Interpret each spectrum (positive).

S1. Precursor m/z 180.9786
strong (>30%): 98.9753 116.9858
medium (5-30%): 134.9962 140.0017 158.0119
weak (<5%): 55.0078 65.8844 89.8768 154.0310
Likely inorganic or metal-containing ion. (p = 0.80). Retention 1.5 min.

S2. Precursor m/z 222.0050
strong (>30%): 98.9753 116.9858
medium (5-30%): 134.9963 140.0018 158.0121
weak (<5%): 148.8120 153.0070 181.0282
Probably not a sample metabolite as such: calcium adduct ion, CaC6H9NO4Na+. (p = 0.94). Retention 1.5 min.

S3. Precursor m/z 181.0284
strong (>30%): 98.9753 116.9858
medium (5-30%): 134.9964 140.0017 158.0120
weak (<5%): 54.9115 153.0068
Probably not a sample metabolite as such: calcium adduct ion, CaC6H9N2O2+. (p = 0.89). Retention 1.5 min.

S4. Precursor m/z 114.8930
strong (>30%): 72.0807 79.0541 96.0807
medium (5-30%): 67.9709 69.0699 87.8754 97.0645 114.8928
No annotation. Retention 1.6 min.

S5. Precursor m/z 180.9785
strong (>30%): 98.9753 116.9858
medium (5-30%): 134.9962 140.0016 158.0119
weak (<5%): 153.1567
Likely inorganic or metal-containing ion. (p = 0.80). Retention 1.6 min.

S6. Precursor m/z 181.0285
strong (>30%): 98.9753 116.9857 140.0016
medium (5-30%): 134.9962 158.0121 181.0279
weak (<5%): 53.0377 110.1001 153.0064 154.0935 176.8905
Probably not a sample metabolite as such: calcium adduct ion, CaC6H9N2O2+. (p = 0.89). Retention 1.6 min.

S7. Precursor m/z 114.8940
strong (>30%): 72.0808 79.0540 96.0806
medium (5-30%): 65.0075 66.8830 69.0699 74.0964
Unknown. Retention 1.6 min.

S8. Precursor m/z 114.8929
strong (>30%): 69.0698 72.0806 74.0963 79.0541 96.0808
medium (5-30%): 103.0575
No confident match or formula. Retention 1.6 min.

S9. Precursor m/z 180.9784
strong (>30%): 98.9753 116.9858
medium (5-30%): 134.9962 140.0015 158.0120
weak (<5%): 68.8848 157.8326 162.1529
Likely inorganic or metal-containing ion. (p = 0.80). Retention 1.7 min.

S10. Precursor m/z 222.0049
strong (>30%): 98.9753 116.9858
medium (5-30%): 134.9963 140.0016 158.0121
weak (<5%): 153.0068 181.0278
Probably not a sample metabolite as such: calcium adduct ion, CaC6H9NO4Na+. (p = 0.94). Retention 1.7 min.

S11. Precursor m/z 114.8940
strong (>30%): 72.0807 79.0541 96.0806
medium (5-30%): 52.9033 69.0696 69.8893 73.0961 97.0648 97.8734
Unassigned. Retention 1.7 min.

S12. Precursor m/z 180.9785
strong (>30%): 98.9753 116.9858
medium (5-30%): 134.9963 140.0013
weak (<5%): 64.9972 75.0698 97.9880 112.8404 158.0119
Likely inorganic or metal-containing ion. (p = 0.80). Retention 1.7 min.

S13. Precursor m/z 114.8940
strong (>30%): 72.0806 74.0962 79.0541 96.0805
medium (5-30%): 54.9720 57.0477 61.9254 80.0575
Not annotated. Retention 1.8 min.

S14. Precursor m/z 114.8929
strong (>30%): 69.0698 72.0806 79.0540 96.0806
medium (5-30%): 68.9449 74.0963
Not annotated. Retention 1.8 min.

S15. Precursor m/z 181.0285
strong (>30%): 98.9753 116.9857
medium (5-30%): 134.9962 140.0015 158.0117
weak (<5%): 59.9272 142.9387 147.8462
Probably not a sample metabolite as such: calcium adduct ion, CaC6H9N2O2+. (p = 0.89). Retention 2.0 min.

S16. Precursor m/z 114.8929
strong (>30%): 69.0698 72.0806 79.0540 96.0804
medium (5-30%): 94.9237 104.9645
No annotation. Retention 2.0 min.

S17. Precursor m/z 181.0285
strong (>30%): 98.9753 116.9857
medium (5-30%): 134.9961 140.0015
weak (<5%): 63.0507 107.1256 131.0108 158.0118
Probably not a sample metabolite as such: calcium adduct ion, CaC6H9N2O2+. (p = 0.89). Retention 2.1 min.

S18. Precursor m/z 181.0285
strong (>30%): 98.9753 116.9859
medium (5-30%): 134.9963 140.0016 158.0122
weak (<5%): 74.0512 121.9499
Probably not a sample metabolite as such: calcium adduct ion, CaC6H9N2O2+. (p = 0.89). Retention 2.1 min.

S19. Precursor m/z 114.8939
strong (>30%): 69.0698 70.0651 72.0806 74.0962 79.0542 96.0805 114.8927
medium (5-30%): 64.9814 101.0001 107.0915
Unassigned. Retention 2.1 min.

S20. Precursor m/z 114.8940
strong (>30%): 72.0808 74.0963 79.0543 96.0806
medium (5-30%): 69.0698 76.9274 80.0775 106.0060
No confident match or formula. Retention 2.2 min.

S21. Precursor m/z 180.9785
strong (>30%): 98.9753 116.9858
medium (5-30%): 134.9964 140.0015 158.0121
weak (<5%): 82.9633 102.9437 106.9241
Likely inorganic or metal-containing ion. (p = 0.80). Retention 2.3 min.

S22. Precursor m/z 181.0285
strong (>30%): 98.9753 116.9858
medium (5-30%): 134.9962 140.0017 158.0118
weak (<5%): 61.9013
Probably not a sample metabolite as such: calcium adduct ion, CaC6H9N2O2+. (p = 0.89). Retention 2.3 min.

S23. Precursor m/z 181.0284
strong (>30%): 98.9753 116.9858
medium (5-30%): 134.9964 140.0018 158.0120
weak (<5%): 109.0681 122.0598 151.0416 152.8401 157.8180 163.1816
Probably not a sample metabolite as such: calcium adduct ion, CaC6H9N2O2+. (p = 0.89). Retention 2.4 min.

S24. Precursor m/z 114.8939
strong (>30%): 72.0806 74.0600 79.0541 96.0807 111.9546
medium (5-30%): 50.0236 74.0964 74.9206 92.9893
Unassigned. Retention 2.4 min.

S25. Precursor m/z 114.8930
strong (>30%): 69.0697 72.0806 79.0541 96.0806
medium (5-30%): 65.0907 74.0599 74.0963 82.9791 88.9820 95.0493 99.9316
No confident match or formula. Retention 2.4 min.

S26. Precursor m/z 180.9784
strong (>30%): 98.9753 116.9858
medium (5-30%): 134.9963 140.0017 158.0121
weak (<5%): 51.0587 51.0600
Likely inorganic or metal-containing ion. (p = 0.80). Retention 2.4 min.

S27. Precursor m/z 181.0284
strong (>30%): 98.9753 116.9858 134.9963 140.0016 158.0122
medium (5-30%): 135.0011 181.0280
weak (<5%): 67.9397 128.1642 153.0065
Probably not a sample metabolite as such: calcium adduct ion, CaC6H9N2O2+. (p = 0.89). Retention 2.5 min.

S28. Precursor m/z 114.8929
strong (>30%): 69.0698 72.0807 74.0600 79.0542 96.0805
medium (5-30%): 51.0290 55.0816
Unknown. Retention 2.5 min.

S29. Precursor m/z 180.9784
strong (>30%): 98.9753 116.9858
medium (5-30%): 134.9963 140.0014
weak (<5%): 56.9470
Likely inorganic or metal-containing ion. (p = 0.80). Retention 2.5 min.

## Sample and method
Instrument: Thermo Fusion
Sample metadata: run type: blank
Project: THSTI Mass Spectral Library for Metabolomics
